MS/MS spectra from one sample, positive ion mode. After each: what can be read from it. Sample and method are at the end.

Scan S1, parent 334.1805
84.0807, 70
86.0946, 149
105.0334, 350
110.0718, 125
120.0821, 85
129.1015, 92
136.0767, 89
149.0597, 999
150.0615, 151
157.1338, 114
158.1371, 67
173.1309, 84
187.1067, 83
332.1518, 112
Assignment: By mass alone: 120.0821 C8H10N+, 84.0807 C5H10N+. Retention time: 2.6 min.

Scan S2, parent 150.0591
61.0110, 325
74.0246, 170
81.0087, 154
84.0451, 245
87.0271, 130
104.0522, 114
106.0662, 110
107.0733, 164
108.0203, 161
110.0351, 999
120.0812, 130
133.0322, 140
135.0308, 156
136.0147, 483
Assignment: The ion is C5H12NO2S+. Much of the strong signal is not assigned to this ion. Retention time: 0.3 min.

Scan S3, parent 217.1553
70.0650, 62 [C4H8N+ (loss of C6H13NO3)]
72.0812, 999 [C4H10N+ (loss of C6H11NO3)]
84.0432, 61 [C4H6NO+ (loss of C6H15NO2)]
84.0809, 185 [C5H10N+ (loss of C5H11NO3)]
107.0527, 63
110.0681, 109
115.0537, 67 [C9H7+ (loss of CH14N2O3)]
116.0705, 354 [C5H10NO2+ (loss of C5H11NO)]
123.0798, 87 [C8H11O+ (loss of C2H10N2O2)]
130.0674, 61
130.0850, 63
132.0822, 73 [C9H10N+ (loss of CH11NO3)]
137.0744, 65
148.0706, 71
Assignment: C10H21N2O3+; most likely C10H20N2O3 as [M+H]+. No structure assigned. Class: Carboxylic acids and derivatives. (p = 0.89). Retention time: 0.5 min.
Candidates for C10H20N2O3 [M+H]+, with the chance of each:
- Valylvaline, CC(C)C(N)C(=O)NC(C(=O)O)C(C)C, p=0.16
- none of these, p=0.84

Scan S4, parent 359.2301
86.0969, 388 [C5H12N+]
102.0562, 283 [C4H8NO2+]
116.0716, 459 [C5H10NO2+]
137.0244, 460 [C7H5O3+]
147.0429, 283
163.0405, 385 [C9H7O3+ (loss of C7H24N4O2)]
182.1297, 316 [C9H16N3O+ (loss of C7H15NO4)]
183.1125, 804 [C9H15N2O2+ (loss of C7H16N2O3)]
197.1303, 284 [C10H17N2O2+ (loss of C6H14N2O3)]
201.1257, 492
215.1405, 362 [C10H19N2O3+ (loss of C6H12N2O2)]
265.0471, 497
283.0599, 999
284.0641, 268
Assignment: The ion is C16H31N4O5+. This ion alone may not settle the call. (p = 0.93). Retention time: 2.5 min.

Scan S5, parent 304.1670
72.0808, 110 [C4H10N+]
84.0811, 108 [C5H10N+]
86.0971, 195 [C5H12N+]
110.0699, 123
120.0808, 214 [C8H10N+ (loss of C8H12N2O3)]
130.0656, 161 [C9H8N+ (loss of C7H14N2O3)]
132.0813, 506 [C9H10N+ (loss of C7H12N2O3)]
142.0665, 135 [C10H8N+ (loss of C6H14N2O3)]
144.0822, 260 [C10H10N+ (loss of C6H12N2O3)]
159.0922, 999 [C10H11N2+ (loss of C6H11NO3)]
170.0610, 255 [C11H8NO+ (loss of C5H14N2O2)]
188.0694, 171
287.1364, 126
302.1378, 133
Assignment: Likely tryptophylvaline, CC(C)C(NC(=O)C(N)Cc1c[nH]c2ccccc12)C(=O)O or a close isomer (C16H21N3O3, [M+H]+). Class: Carboxylic acids and derivatives. (p = 0.70). Retention time: 2.7 min.
Candidates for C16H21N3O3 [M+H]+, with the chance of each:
- tryptophylvaline, CC(C)C(NC(=O)C(N)Cc1c[nH]c2ccccc12)C(=O)O, p=0.70
- none of these, p=0.30

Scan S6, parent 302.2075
84.0816, 139 [C5H10N+]
86.0972, 999 [C5H12N+]
110.0718, 130 [C5H8N3+ (loss of C9H20O4)]
120.0823, 158 [C8H10N+ (loss of C6H18N2O4)]
143.1222, 118
157.1346, 647 [C8H17N2O+ (loss of C6H11NO3)]
175.1194, 131
187.1066, 138 [C8H15N2O3+ (loss of C6H13NO)]
195.0919, 607
196.0961, 158
242.0577, 300
255.0670, 219
285.1221, 251
300.1284, 120
Assignment: C14H28N3O4+; most likely C14H27N3O4 as [M+H]+. No structure assigned. This scan alone may not settle the call. (p = 0.90). Retention time: 2.6 min.
Candidates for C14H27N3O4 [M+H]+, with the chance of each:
- Ala-Leu-Val, CC(C)CC(NC(=O)C(C)N)C(=O)NC(C(=O)O)C(C)C, p=0.10
- Ala-Ile-Val, CCC(C)C(NC(=O)C(C)N)C(=O)NC(C(=O)O)C(C)C, p=0.09
- none of these, p=0.81

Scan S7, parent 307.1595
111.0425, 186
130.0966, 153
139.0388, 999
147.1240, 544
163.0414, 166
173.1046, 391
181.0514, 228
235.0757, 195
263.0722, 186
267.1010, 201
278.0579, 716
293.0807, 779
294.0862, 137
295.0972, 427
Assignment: Reads as metal adduct ion. (p = 0.56). Retention time: 2.8 min.

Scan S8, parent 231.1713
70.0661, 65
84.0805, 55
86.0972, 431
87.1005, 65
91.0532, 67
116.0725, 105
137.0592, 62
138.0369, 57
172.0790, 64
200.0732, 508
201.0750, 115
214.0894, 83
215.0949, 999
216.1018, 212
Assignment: The ion is C11H23N2O3+. This scan alone may not settle the call. Much of the strong signal is not assigned to this ion. Retention time: 0.8 min.

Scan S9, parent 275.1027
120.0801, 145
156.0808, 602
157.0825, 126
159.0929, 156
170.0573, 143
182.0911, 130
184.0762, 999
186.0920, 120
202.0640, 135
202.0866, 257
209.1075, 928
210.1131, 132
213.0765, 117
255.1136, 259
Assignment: Candidate ion formulas, none certain: C14H15N2O4+ (score 0.64, explains 68%). Top candidate: [M+H]+ of C14H14N2O4. Under C14H15N2O4+: peaks explained: 202.0866 C12H12NO2+, 186.0920 C12H12NO+, 184.0762 C12H10NO+, 159.0929 C10H11N2+, 156.0808 C11H10N+, 120.0801 C8H10N+. Retention time: 2.8 min.

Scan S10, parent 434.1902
120.0814, 97 [C8H10N+]
127.0868, 94 [C6H11N2O+]
153.0416, 160
169.0972, 367 [C8H13N2O2+]
183.1135, 115 [C9H15N2O2+]
201.0685, 279
257.1975, 146 [C12H25N4O2+ (loss of C5H7NO2S2)]
272.1428, 116 [C12H22N3O2S+ (loss of C5H10N2O2S)]
289.1659, 128
323.1560, 171
374.1712, 93 [C15H28N5O2S2+ (loss of C2H4O2)]
392.1799, 218 [C15H30N5O3S2+ (loss of C2H2O)]
416.1777, 100 [C17H30N5O3S2+ (loss of H2O)]
434.1890, 999 [precursor]
Assignment: C17H32N5O4S2+; most likely C17H31N5O4S2 as [M+H]+. No structure assigned. This scan alone may not settle the call. (p = 0.81). Retention time: 0.5 min.

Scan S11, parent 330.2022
86.0963, 31
102.0549, 45 [C4H8NO2+]
105.0332, 150 [C7H5O+]
110.0702, 34
115.0883, 37
132.1063, 32
138.1011, 37
149.0605, 999 [C9H9O2+ (loss of C6H19N3O3)]
150.0625, 102
243.1365, 36
253.1103, 42
Assignment: Ion formula probably C15H28N3O5+. This spectrum alone may not be enough to confirm it. (p = 0.72). Retention time: 1.5 min.
Candidates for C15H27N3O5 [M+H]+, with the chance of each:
- Ile-Pro-Thr, CCC(C)C(N)C(=O)N1CCCC1C(=O)NC(C(=O)O)C(C)O, p=0.11
- Leu-Pro-Thr, CC(C)CC(N)C(=O)N1CCCC1C(=O)NC(C(=O)O)C(C)O, p=0.03
- none of these, p=0.86

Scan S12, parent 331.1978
72.0807, 110 [C4H10N+]
84.0808, 38
86.0975, 103 [C5H12N+]
105.0336, 222 [C7H5O+]
143.1202, 35
149.0601, 999 [C9H9O2+ (loss of C5H18N4O3)]
150.0633, 73
152.0718, 33
154.0976, 51 [C7H12N3O+ (loss of C7H15NO4)]
159.0949, 35
169.0954, 63
185.1677, 43
186.1207, 85
238.1206, 34
Assignment: Ion formula probably C14H27N4O5+. This spectrum alone may not be enough to confirm it. (p = 0.53). Retention time: 1.0 min.

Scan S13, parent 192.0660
81.0353, 57
83.0602, 61
110.0716, 301
116.9691, 39
117.0594, 40
118.0656, 43 [C8H8N+ (loss of C2H2O3)]
123.0432, 40 [C7H7O2+ (loss of C3H3NO)]
128.0493, 695 [C9H6N+ (loss of CH2O2 + H2O)]
129.0498, 43
132.0455, 263 [C8H6NO+ from *C1C(O)=Nc2ccccc21]
135.0449, 58 [C8H7O2+ (loss of C2H3NO)]
138.0664, 600
146.0607, 999 [C9H8NO+ (loss of CH2O2)]
147.0641, 195
Assignment: Likely (2-oxo-2,3-dihydro-1H-indol-3-yl)acetic acid, O=C(O)CC1C(O)=Nc2ccccc21 (C10H9NO3, [M+H]+). Class: Indoles and derivatives. (p = 0.74). Retention time: 2.7 min.
Candidates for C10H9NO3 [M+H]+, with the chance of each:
- (2-oxo-2,3-dihydro-1H-indol-3-yl)acetic acid, O=C(O)CC1C(O)=Nc2ccccc21, p=0.74
- 3-hydroxy-3,4-dihydro-1H-1-benzazepine-2,5-dione, O=C1CC(O)C(=O)Nc2ccccc21, p=0.05
- none of these, p=0.21

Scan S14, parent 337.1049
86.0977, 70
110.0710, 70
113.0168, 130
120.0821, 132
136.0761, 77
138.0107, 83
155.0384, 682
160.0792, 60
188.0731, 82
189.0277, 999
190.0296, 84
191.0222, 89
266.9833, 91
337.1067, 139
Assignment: By mass alone: 120.0821 C8H10N+, 86.0977 C5H12N+. Retention time: 1.0 min.

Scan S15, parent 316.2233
84.0807, 120 [C5H10N+]
86.0966, 999 [C5H12N+]
105.0338, 355 [C7H5O+]
120.0804, 124 [C8H10N+ (loss of C7H20N2O4)]
123.0443, 186 [C7H7O2+ (loss of C8H23N3O2)]
129.1035, 158 [C6H13N2O+ (loss of C9H17NO3)]
130.0652, 90 [C9H8N+ (loss of C6H22N2O4)]
137.0604, 427 [C8H9O2+ (loss of C7H21N3O2)]
149.0592, 900 [C9H9O2+ (loss of C6H21N3O2)]
150.0682, 155
157.1340, 797 [C8H17N2O+ (loss of C7H13NO3)]
185.1287, 89 [C9H17N2O2+ (loss of C6H13NO2)]
226.0868, 93
256.0982, 100
Assignment: C15H30N3O4+; most likely C15H29N3O4 as [M+H]+. No structure assigned. (p = 0.90). Retention time: 3.0 min.
Candidates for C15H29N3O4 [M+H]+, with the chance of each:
- Ala-Leu-Leu, CC(C)CC(NC(=O)C(CC(C)C)NC(=O)C(C)N)C(=O)O, p=0.12
- Ala-Leu-Ile, CCC(C)C(NC(=O)C(CC(C)C)NC(=O)C(C)N)C(=O)O, p=0.05
- Ala-Ile-Ile, CCC(C)C(NC(=O)C(NC(=O)C(C)N)C(C)CC)C(=O)O, p=0.04
- Ala-Ile-Leu, CCC(C)C(NC(=O)C(C)N)C(=O)NC(CC(C)C)C(=O)O, p=0.04
- none of these, p=0.75

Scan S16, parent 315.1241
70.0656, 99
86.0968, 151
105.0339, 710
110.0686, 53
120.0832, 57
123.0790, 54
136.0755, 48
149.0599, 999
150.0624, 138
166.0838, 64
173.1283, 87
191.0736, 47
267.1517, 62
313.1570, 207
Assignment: By mass alone: 86.0968 C5H12N+, 70.0656 C4H8N+. Retention time: 2.2 min.

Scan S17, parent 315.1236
97.0668, 35
105.0340, 427 [C7H5O+ benzoyl]
106.0358, 50
123.0453, 48 [C7H7O2+ from *OC(=O)c1ccccc1]
149.0610, 999 [C9H9O2+ from *CCOC(=O)c1ccccc1]
150.0634, 121
Assignment: Likely Diethylene glycol dibenzoate, O=C(OCCOCCOC(=O)c1ccccc1)c1ccccc1 (C18H18O5, [M+H]+). (p = 0.84). Retention time: 1.6 min.
Candidates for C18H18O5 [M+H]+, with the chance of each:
- Diethylene glycol dibenzoate, O=C(OCCOCCOC(=O)c1ccccc1)c1ccccc1, p=0.84
- none of these, p=0.16

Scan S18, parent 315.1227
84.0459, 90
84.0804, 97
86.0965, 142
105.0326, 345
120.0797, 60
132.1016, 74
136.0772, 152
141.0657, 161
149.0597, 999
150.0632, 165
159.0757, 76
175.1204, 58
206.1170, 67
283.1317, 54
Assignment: By mass alone: 136.0772 C8H10NO+, 86.0965 C5H12N+, 84.0804 C5H10N+, 84.0459 C4H6NO+. Retention time: 0.9 min.

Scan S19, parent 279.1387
70.0662, 117 [C4H8N+]
72.0799, 61 [C4H10N+]
84.0801, 56 [C5H10N+ (loss of C6H13NO4S)]
85.0289, 60 [C4H5O2+ (loss of C7H18N2O2S)]
91.0553, 212 [C7H7+ (loss of C4H16N2O4S)]
97.0295, 63 [C5H5O2+ (loss of C6H18N2O2S)]
113.0594, 106 [C6H9O2+ (loss of C5H14N2O2S)]
116.0718, 181 [C5H10NO2+ (loss of C6H13NO2S)]
119.0497, 233 [C8H7O+ (loss of C3H16N2O3S)]
120.0812, 86 [C8H10N+ (loss of C3H13NO4S)]
136.0763, 999 [C8H10NO+ (loss of C3H13NO3S)]
234.1271, 70
277.1229, 57
279.1353, 76 [precursor]
Assignment: Ion formula probably C11H23N2O4S+. This spectrum alone may not be enough to confirm it. (p = 0.54). Retention time: 0.7 min.

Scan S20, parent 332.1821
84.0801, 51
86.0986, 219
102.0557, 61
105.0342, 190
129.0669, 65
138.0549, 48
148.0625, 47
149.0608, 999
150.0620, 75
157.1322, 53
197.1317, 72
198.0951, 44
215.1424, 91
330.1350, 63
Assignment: By mass alone: 102.0557 C4H8NO2+, 84.0801 C5H10N+. Candidate ion formulas, none certain: C16H31NO2PS+ (score 0.19, explains 65%). Retention time: 0.7 min.

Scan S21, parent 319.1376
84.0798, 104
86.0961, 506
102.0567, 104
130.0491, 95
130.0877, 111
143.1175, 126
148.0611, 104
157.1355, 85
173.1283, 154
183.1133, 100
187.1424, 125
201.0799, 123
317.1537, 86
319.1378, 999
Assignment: By mass alone: 130.0877 C6H12NO2+, 86.0961 C5H12N+, 84.0798 C5H10N+. Retention time: 0.5 min.

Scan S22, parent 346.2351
86.0962, 376 [C5H12N+]
101.0704, 131 [C4H9N2O+]
110.0709, 140 [C5H8N3+]
120.0804, 203 [C8H10N+]
129.1015, 111 [C6H13N2O+]
142.1218, 219 [C8H16NO+]
187.1450, 999 [C9H19N2O2+ (loss of C7H13NO3)]
188.1488, 149
200.0713, 111
239.0708, 221
263.0723, 109
265.0878, 224
291.0673, 190
344.1474, 173
Assignment: Ion formula probably C16H32N3O5+. This scan alone may not settle the call. (p = 0.70). Retention time: 3.0 min.
Candidates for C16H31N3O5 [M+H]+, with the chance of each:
- Thr-Ile-Ile, CCC(C)C(NC(=O)C(NC(=O)C(N)C(C)O)C(C)CC)C(=O)O, p=0.15
- Thr-Leu-Leu, CC(C)CC(NC(=O)C(CC(C)C)NC(=O)C(N)C(C)O)C(=O)O, p=0.08
- Thr-Ile-Leu, CCC(C)C(NC(=O)C(N)C(C)O)C(=O)NC(CC(C)C)C(=O)O, p=0.05
- Thr-Leu-Ile, CCC(C)C(NC(=O)C(CC(C)C)NC(=O)C(N)C(C)O)C(=O)O, p=0.04
- none of these, p=0.68

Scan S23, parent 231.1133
130.0644, 142 [C9H8N+ indolylmethyl (quinolinium)]
143.0732, 469
144.0807, 93 [C10H10N+ (loss of C3H5NO2)]
146.0589, 85
154.0656, 121 [C11H8N+ (loss of C2H7NO2)]
156.0816, 117 [C11H10N+ (loss of C2H5NO2)]
157.0926, 105
158.0976, 999 [C11H12N+ (loss of C2H3NO2)]
159.0977, 182
167.0758, 104
168.0793, 336
169.0881, 115
183.0926, 262 [C12H11N2+ (loss of CH4O2)]
184.0947, 92
Assignment: Likely Tetrahydroharman-3-carboxylic acid, CC1NC(C(=O)O)Cc2c1[nH]c1ccccc21 (C13H14N2O2, [M+H]+). (p = 0.75). Retention time: 2.6 min.
Candidates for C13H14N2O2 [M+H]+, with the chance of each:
- Tetrahydroharman-3-carboxylic acid, CC1NC(C(=O)O)Cc2c1[nH]c1ccccc21, p=0.75
- CC1NCC(C(=O)O)c2c1[nH]c1ccccc21, p=0.07
- none of these, p=0.18

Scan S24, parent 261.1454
84.0448, 65 [C4H6NO+ (loss of C7H15NO4)]
84.0804, 107 [C5H10N+ (loss of C6H11NO5)]
86.0965, 362 [C5H12N+ (loss of C6H9NO5)]
87.0320, 184
114.0539, 78 [C5H8NO2+ (loss of C6H13NO3)]
127.0491, 103
128.1066, 73 [C7H14NO+ (loss of C4H7NO4)]
131.0567, 227
148.0612, 80 [C5H10NO4+ (loss of C6H11NO)]
182.1168, 186 [C10H16NO2+ (loss of CH5NO3)]
200.1291, 999 [C10H18NO3+ (loss of CH3NO2)]
201.0807, 125
228.1246, 176
246.1356, 74
Assignment: Ion formula probably C11H21N2O5+. (p = 0.86). Retention time: 0.4 min.

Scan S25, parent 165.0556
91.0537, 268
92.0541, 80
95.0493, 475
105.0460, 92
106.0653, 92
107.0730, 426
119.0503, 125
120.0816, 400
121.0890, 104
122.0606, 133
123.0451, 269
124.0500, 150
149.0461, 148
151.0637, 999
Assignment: Neutral losses: C2H2O to 123.0451, CH2O2 to 119.0503. By mass alone: 123.0451 C7H7O2+. Retention time: 0.4 min.

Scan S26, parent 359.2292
84.0809, 204 [C5H10N+]
86.0968, 999 [C5H12N+]
120.0802, 305 [C8H10N+]
129.1037, 203 [C6H13N2O+]
132.1019, 198 [C6H14NO2+]
141.1025, 673 [C7H13N2O+]
155.1179, 629 [C8H15N2O+]
159.0902, 175
166.0865, 177 [C9H12NO2+ (loss of C7H19N3O3)]
180.1029, 176 [C10H14NO2+ (loss of C6H17N3O3)]
183.1149, 476
188.0718, 203 [C11H10NO2+ (loss of C5H21N3O3)]
200.1399, 692 [C9H18N3O2+ (loss of C7H13NO3)]
201.1240, 421 [C9H17N2O3+ (loss of C7H14N2O2)]
Assignment: Tentatively Asn-Ile-Leu, CCC(C)C(NC(=O)C(N)CC(N)=O)C(=O)NC(CC(C)C)C(=O)O or a related isomer (C16H30N4O5, [M+H]+). Class: Polypeptides. (p = 0.52). Retention time: 3.0 min.

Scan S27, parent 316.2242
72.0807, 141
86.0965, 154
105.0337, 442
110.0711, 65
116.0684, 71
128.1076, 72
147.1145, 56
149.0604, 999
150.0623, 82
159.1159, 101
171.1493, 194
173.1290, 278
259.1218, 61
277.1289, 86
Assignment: By mass alone: 86.0965 C5H12N+, 72.0807 C4H10N+. Candidate ion formulas, none certain: C15H30N3O4+ (score 0.32, explains 71%). Retention time: 2.4 min.

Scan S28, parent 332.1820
72.0817, 64 [C4H10N+]
86.0977, 123 [C5H12N+]
102.0560, 95 [C4H8NO2+]
105.0341, 268 [C7H5O+]
106.0378, 65
132.1008, 52
149.0600, 999 [C9H9O2+ (loss of C5H17N3O4)]
150.0648, 99
155.0800, 45
159.0901, 52
173.0927, 107 [C7H13N2O3+ (loss of C7H13NO3)]
175.0886, 58
187.1083, 108 [C8H15N2O3+ (loss of C6H11NO3)]
197.1268, 45
Assignment: C14H26N3O6+; most likely C14H25N3O6 as [M+H]+. No structure assigned. This scan alone may not settle the call. (p = 0.84). Retention time: 1.2 min.

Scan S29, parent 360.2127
84.0441, 239 [C4H6NO+]
86.0973, 353 [C5H12N+]
137.0228, 443 [C7H5O3+]
156.1028, 276 [C8H14NO2+]
163.0390, 446 [C9H7O3+ (loss of C7H23N3O3)]
167.0825, 285 [C8H11N2O2+ (loss of C8H19NO4)]
183.1132, 570 [C9H15N2O2+ (loss of C7H15NO4)]
197.1276, 302 [C10H17N2O2+ (loss of C6H13NO4)]
201.1225, 606 [C9H17N2O3+ (loss of C7H13NO3)]
215.1406, 242 [C10H19N2O3+ (loss of C6H11NO3)]
255.0651, 410
265.0512, 590
283.0612, 999
284.0659, 274
Assignment: C16H30N3O6+; most likely C16H29N3O6 as [M+H]+. No structure assigned. This scan alone may not settle the call. (p = 0.90). Retention time: 2.5 min.
Candidates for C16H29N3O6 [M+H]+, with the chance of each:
- Glu-Val-Leu, CC(C)CC(NC(=O)C(NC(=O)C(N)CCC(=O)O)C(C)C)C(=O)O, p=0.09
- Glu-Leu-Val, CC(C)CC(NC(=O)C(N)CCC(=O)O)C(=O)NC(C(=O)O)C(C)C, p=0.07
- Glu-Val-Ile, CCC(C)C(NC(=O)C(NC(=O)C(N)CCC(=O)O)C(C)C)C(=O)O, p=0.03
- Glu-Ile-Val, CCC(C)C(NC(=O)C(N)CCC(=O)O)C(=O)NC(C(=O)O)C(C)C, p=0.03
- none of these, p=0.78

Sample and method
Organism: Homo sapiens
MS platform: maXis
Preparation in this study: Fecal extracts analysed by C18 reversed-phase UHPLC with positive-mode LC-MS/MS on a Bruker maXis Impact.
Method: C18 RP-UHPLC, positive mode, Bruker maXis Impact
Treatment: baseline before ketone supplementation
Time: baseline
Material: feces
Title: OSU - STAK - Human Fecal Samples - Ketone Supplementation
